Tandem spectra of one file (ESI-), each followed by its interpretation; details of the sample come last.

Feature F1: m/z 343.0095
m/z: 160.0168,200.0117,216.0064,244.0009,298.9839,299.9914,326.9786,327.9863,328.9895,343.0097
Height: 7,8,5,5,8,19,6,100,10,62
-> Tentatively COc1c(O)c(O)c2c(=O)oc3c4c(cc5c(=O)oc1c2c35)OCO4 or a related isomer (C16H8O9, [M-H]-). Likely class: Tannins. CE 27.5.

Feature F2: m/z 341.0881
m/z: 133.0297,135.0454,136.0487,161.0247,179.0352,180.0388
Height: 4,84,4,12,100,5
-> [M-H]- of C15H18O9; probably Caffeic acid 3-glucoside, O=C(O)C=Cc1ccc(O)c(OC2OC(CO)C(O)C(O)C2O)c1 or a near isomer. Likely class: Organooxygen compounds. CE 27.5.
Structure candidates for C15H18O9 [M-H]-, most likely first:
  Glucocaffeic acid, O=C(O)C=Cc1ccc(OC2OC(CO)C(O)C(O)C2O)c(O)c1 (0.10)
  Caffeic acid hexoside, O=C(C=Cc1ccc(O)c(O)c1)OC1OC(CO)C(O)C(O)C1O (0.10)
  Caffeic acid 3-glucoside, O=C(O)C=Cc1ccc(O)c(OC2OC(CO)C(O)C(O)C2O)c1 (0.06)
  none of these (0.74)
Peak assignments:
  135.0454 C8H7O2-
  161.0247 C9H5O3-
  179.0352 C9H7O4-

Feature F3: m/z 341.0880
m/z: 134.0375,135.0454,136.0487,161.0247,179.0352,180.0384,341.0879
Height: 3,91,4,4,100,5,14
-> [M-H]- of C15H18O9; probably Caffeic acid 3-glucoside, O=C(O)C=Cc1ccc(O)c(OC2OC(CO)C(O)C(O)C2O)c1 or a near isomer. Likely class: Organooxygen compounds. CE 27.5.
Structure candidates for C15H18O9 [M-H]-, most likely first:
  Glucocaffeic acid, O=C(O)C=Cc1ccc(OC2OC(CO)C(O)C(O)C2O)c(O)c1 (0.10)
  Caffeic acid hexoside, O=C(C=Cc1ccc(O)c(O)c1)OC1OC(CO)C(O)C(O)C1O (0.10)
  Caffeic acid 3-glucoside, O=C(O)C=Cc1ccc(O)c(OC2OC(CO)C(O)C(O)C2O)c1 (0.06)
  none of these (0.74)
Peak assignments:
  135.0454 C8H7O2-
  161.0247 C9H5O3-
  179.0352 C9H7O4-
  341.0879 C15H17O9- (precursor)

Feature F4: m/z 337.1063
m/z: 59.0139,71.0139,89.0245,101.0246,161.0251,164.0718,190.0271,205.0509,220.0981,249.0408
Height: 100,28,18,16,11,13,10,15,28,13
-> Low-mass fragments fit 101.0246 C4H5O3-, 89.0245 C3H5O3-, 71.0139 C3H3O2-, 59.0139 C2H3O2-. Commonly read as 89.0245 (lactate), though other structures fit. Formula: undetermined. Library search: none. CE 27.5.

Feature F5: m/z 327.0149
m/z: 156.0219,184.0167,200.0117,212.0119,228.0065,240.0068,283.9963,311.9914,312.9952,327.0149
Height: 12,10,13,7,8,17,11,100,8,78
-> Tentatively COc1c(O)cc2c(=O)oc3c4c(cc5c(=O)oc1c2c35)OCO4 or a related isomer (C16H8O8, [M-H]-). CE 27.5.
Structure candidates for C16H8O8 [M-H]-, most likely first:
  COc1c(O)cc2c(=O)oc3c4c(cc5c(=O)oc1c2c35)OCO4 (0.24)
  COc1cc2c(=O)oc3c4c(cc5c(=O)oc(c1O)c2c35)OCO4 (0.11)
  COc1c(O)cc2c(=O)oc3cc4c(c5c(=O)oc1c2c35)OCO4 (0.08)
  none of these (0.57)

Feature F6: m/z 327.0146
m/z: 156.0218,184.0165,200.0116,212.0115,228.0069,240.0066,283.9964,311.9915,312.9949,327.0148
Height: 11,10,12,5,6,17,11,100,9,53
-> Tentatively COc1c(O)cc2c(=O)oc3c4c(cc5c(=O)oc1c2c35)OCO4 or a related isomer (C16H8O8, [M-H]-). CE 27.5.
Structure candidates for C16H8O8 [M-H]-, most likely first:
  COc1c(O)cc2c(=O)oc3c4c(cc5c(=O)oc1c2c35)OCO4 (0.24)
  COc1cc2c(=O)oc3c4c(cc5c(=O)oc(c1O)c2c35)OCO4 (0.11)
  COc1c(O)cc2c(=O)oc3cc4c(c5c(=O)oc1c2c35)OCO4 (0.08)
  none of these (0.57)

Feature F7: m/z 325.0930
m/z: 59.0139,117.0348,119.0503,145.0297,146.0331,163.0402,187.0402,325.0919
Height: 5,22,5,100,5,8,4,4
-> Tentatively O=C(C=Cc1ccc(O)cc1)OC1C(O)OC(CO)C(O)C1O or a related isomer (C15H18O8, [M-H]-). Likely class: Cinnamic acids and derivatives. CE 27.5.
Structure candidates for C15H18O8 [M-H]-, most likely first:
  O=C(C=Cc1ccc(O)cc1)OC1C(O)OC(CO)C(O)C1O (0.22)
  O=C(C=Cc1ccc(O)cc1)OC1C(CO)OC(O)C(O)C1O (0.03)
  none of these (0.75)
Peak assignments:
  59.0139 C2H3O2-
  117.0348 C8H5O-
  119.0503 C8H7O-
  145.0297 C9H5O2-
  163.0402 C9H7O3-
  325.0919 C15H17O8- (precursor)

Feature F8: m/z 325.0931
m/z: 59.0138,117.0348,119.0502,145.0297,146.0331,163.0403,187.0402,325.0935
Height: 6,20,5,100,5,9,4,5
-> Tentatively O=C(C=Cc1ccc(O)cc1)OC1C(O)OC(CO)C(O)C1O or a related isomer (C15H18O8, [M-H]-). Likely class: Cinnamic acids and derivatives. CE 27.5.
Structure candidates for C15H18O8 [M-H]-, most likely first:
  O=C(C=Cc1ccc(O)cc1)OC1C(O)OC(CO)C(O)C1O (0.22)
  O=C(C=Cc1ccc(O)cc1)OC1C(CO)OC(O)C(O)C1O (0.03)
  none of these (0.75)
Peak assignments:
  59.0138 C2H3O2-
  117.0348 C8H5O-
  119.0502 C8H7O-
  145.0297 C9H5O2-
  163.0403 C9H7O3-
  325.0935 C15H17O8- (precursor)

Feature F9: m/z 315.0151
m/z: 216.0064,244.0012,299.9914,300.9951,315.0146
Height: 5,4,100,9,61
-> Tentatively 3-O-methylellagic acid, COc1c(O)cc2c(=O)oc3c(O)c(O)cc4c(=O)oc1c2c34 or a related isomer (C15H8O8, [M-H]-). CE 27.5.
Structure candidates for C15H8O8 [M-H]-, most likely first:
  3-O-methylellagic acid, COc1c(O)cc2c(=O)oc3c(O)c(O)cc4c(=O)oc1c2c34 (0.28)
  COc1cc2c(=O)oc3c(O)c(O)cc4c(=O)oc(c1O)c2c34 (0.11)
  COc1c(O)cc2oc(=O)c3cc(O)c(O)c4oc(=O)c1c2c43 (in silico) (0.07)
  none of these (0.54)

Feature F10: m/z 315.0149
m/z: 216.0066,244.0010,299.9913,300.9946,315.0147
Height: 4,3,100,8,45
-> Tentatively 3-O-methylellagic acid, COc1c(O)cc2c(=O)oc3c(O)c(O)cc4c(=O)oc1c2c34 or a related isomer (C15H8O8, [M-H]-). CE 27.5.
Structure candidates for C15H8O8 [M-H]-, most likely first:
  3-O-methylellagic acid, COc1c(O)cc2c(=O)oc3c(O)c(O)cc4c(=O)oc1c2c34 (0.28)
  COc1cc2c(=O)oc3c(O)c(O)cc4c(=O)oc(c1O)c2c34 (0.11)
  COc1c(O)cc2oc(=O)c3cc(O)c(O)c4oc(=O)c1c2c43 (in silico) (0.07)
  none of these (0.54)

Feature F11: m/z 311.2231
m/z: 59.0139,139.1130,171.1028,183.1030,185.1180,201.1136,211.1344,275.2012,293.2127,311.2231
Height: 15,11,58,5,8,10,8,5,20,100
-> Ion C18H31O4-, likely [M-H]- of C18H32O4; structure open. CE 27.5.
Structure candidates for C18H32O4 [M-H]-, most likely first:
  CCCCCC1OC1CC1OC1CCCCCCCC(=O)O (0.18)
  none of these (0.82)
Peak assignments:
  59.0139 C2H3O2-
  139.1130 C9H15O-
  171.1028 C9H15O3-
  183.1030 C10H15O3-
  185.1180 C10H17O3-
  201.1136 C10H17O4-
  211.1344 C12H19O3-
  275.2012 C18H27O2-
  293.2127 C18H29O3-
  311.2231 C18H31O4- (precursor)

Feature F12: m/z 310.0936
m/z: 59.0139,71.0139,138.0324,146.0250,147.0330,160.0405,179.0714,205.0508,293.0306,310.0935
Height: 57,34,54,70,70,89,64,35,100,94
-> Ion C14H16NO7-, likely [M-H]- of C14H17NO7; structure open. CE 27.5.
Peak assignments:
  59.0139 C2H3O2-
  71.0139 C3H3O2-
  138.0324 C7H6O3-•
  147.0330 C8H5NO2-•
  160.0405 C9H6NO2-
  179.0714 C10H11O3-
  205.0508 C11H9O4-
  310.0935 C14H16NO7- (precursor)

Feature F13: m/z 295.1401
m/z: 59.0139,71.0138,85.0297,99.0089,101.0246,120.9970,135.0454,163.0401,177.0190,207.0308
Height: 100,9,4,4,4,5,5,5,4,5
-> Ion C12H23O8-, likely [M+CH3COO]- of C10H20O6; structure open. CE 27.5.
Peak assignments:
  59.0139 C2H3O2-
  71.0138 C3H3O2-
  85.0297 C4H5O2-
  101.0246 C4H5O3-
  135.0454 C8H7O2-
  163.0401 C9H7O3-

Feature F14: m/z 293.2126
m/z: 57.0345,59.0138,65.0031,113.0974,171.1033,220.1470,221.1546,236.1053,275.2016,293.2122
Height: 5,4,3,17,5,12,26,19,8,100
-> Probably FA 18:3;O, C18H30O3, as [M-H]-. CE 27.5.
Peak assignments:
  57.0345 C3H5O-
  59.0138 C2H3O2-
  65.0031 C4HO-
  113.0974 C7H13O-
  171.1033 C9H15O3-
  220.1470 C14H20O2-•
  221.1546 C14H21O2-
  275.2016 C18H27O2-
  293.2122 C18H29O3- (precursor)

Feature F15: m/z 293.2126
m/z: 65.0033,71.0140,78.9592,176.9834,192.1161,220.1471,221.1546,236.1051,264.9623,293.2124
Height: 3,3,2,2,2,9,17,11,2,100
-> Ion C18H29O3-, likely [M-H]- of C18H30O3; structure open. CE 27.5.
Peak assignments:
  65.0033 C4HO-
  71.0140 C3H3O2-
  192.1161 C12H16O2-•
  220.1471 C14H20O2-•
  221.1546 C14H21O2-
  293.2124 C18H29O3- (precursor)

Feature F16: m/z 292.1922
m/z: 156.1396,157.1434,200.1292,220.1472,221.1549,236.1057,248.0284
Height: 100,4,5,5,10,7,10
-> [M-H]- of C17H27NO3, probably Nonivamide, CCCCCCCCC(=O)NCc1ccc(O)c(OC)c1. CE 27.5.
Structure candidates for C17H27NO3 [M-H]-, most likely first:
  Nonivamide, CCCCCCCCC(=O)NCc1ccc(O)c(OC)c1 (0.74)
  Nordihydrocapsaicin, COc1cc(CNC(=O)CCCCCC(C)C)ccc1O (0.16)
  none of these (0.10)
Peak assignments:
  156.1396 C9H18NO- from *NC(=O)CCCCCCCC
  200.1292 C10H18NO3-
  221.1549 C14H21O2-

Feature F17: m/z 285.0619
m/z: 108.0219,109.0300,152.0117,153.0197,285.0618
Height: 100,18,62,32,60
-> Tentatively O=C(O)c1cc(OC2OCC(O)C(O)C2O)ccc1O or a related isomer (C12H14O8, [M-H]-). Likely class: Organooxygen compounds. CE 27.5.
Structure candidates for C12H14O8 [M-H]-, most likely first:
  O=C(O)c1cc(OC2OCC(O)C(O)C2O)ccc1O (0.41)
  2,3-dihydroxybenzoic acid, O=C(O)c1cccc(OC2OCC(O)C(O)C2O)c1O (0.04)
  none of these (0.55)
Peak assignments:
  108.0219 C6H4O2-•
  109.0300 C6H5O2-
  152.0117 C7H4O4-•
  153.0197 C7H5O4-
  285.0618 C12H13O8- (precursor)

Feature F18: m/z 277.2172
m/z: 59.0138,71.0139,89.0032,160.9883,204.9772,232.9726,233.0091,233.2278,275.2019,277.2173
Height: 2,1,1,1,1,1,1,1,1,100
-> Ion C18H29O2-, likely [M-H]- of C18H30O2; structure open. Likely class: Fatty Acyls. CE 27.5.
Peak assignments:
  59.0138 C2H3O2-
  71.0139 C3H3O2-
  233.2278 C17H29-
  277.2173 C18H29O2- (precursor)

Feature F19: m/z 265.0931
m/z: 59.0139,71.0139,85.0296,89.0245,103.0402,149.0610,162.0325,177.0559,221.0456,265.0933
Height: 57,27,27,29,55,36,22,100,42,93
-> Ion C10H17O8-, likely [M-H]- of C10H18O8; structure open. CE 27.5.
Peak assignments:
  59.0139 C2H3O2-
  71.0139 C3H3O2-
  85.0296 C4H5O2-
  89.0245 C3H5O3-
  103.0402 C4H7O3-
  149.0610 C9H9O2-
  162.0325 C9H6O3-•
  265.0933 C10H17O8- (precursor)

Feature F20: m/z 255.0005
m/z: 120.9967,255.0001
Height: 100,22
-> Ion C7H11O6S2-, likely [M-H]- of C7H12O6S2; structure open. CE 27.5.
Peak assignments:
  120.9967 C3H5O3S-
  255.0001 C7H11O6S2- (precursor)

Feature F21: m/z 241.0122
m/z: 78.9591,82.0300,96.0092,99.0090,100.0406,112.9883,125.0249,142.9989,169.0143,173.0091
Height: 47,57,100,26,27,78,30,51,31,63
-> Ion formula probably C8H5N2O7-. CE 27.5.
Peak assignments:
  96.0092 C4H2NO2-
  99.0090 C4H3O3-
  112.9883 C4HO4-
  125.0249 C6H5O3-
  142.9989 C5H3O5-
  169.0143 C7H5O5-
  173.0091 C6H5O6-

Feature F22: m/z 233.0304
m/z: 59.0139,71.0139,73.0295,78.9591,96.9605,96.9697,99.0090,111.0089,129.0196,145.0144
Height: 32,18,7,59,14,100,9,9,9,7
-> Ion C8H9O8-, likely [M-H]- of C8H10O8; structure open. Much of the strong signal is not assigned to this ion. CE 27.5.

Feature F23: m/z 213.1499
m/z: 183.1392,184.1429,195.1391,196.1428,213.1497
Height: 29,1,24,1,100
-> Ion C12H21O3-, likely [M-H]- of C12H22O3; structure open. CE 27.5.
Peak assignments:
  183.1392 C11H19O2-
  195.1391 C12H19O2-
  213.1497 C12H21O3- (precursor)

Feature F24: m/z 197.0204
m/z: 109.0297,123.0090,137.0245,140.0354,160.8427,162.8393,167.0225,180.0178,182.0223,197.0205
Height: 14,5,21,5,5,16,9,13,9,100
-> The ion is C7H5N2O5-. CE 27.5.

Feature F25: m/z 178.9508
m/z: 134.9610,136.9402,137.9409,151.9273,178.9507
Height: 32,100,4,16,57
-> Likely inorganic or metal-containing ion. CE 27.5.

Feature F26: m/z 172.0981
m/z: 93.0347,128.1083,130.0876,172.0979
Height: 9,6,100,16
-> Tentatively N-acetyl-l-leucine, CC(=O)NC(CC(C)C)C(=O)O or a related isomer (C8H15NO3, [M-H]-). Likely class: Carboxylic acids and derivatives. CE 27.5.
Structure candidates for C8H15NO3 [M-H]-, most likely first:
  N-acetyl-l-leucine, CC(=O)NC(CC(C)C)C(=O)O (0.52)
  N-Acetyl-allo-isoleucine, CCC(C)C(NC(C)=O)C(=O)O (0.19)
  none of these (0.29)
Peak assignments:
  93.0347 C6H5O-
  128.1083 C7H14NO-
  130.0876 C6H12NO2-
  172.0979 C8H14NO3- (precursor)

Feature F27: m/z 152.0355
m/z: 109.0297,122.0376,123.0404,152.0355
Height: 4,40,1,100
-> The ion is C7H6NO3-. CE 27.5.

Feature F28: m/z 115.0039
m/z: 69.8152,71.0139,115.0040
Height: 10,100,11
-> Ion C4H3O4-, likely [M-H]- of C4H4O4; structure open. CE 27.5.
Structure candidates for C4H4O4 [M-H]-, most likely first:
  Fumaric acid, O=C(O)C=CC(=O)O (0.16)
  3-hydroxy-4-oxobut-2-enoic acid, O=CC(O)=CC(=O)O (0.04)
  none of these (0.80)
Peak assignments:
  71.0139 C3H3O2-
  115.0040 C4H3O4- (precursor)

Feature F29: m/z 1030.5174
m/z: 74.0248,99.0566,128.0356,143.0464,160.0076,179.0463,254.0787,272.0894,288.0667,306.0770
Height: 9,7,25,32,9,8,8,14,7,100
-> Low-mass fragments fit 143.0464 C5H7N2O3-, 128.0356 C5H6NO3-, 99.0566 C4H7N2O-, 74.0248 C2H4NO2-. Formula: undetermined. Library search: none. CE 27.5.

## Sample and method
Study organism: Punica granatum
MS platform: Q Exactive
Title: Reference metabolome of Punica granatum, several tissues, redundant spectra removed
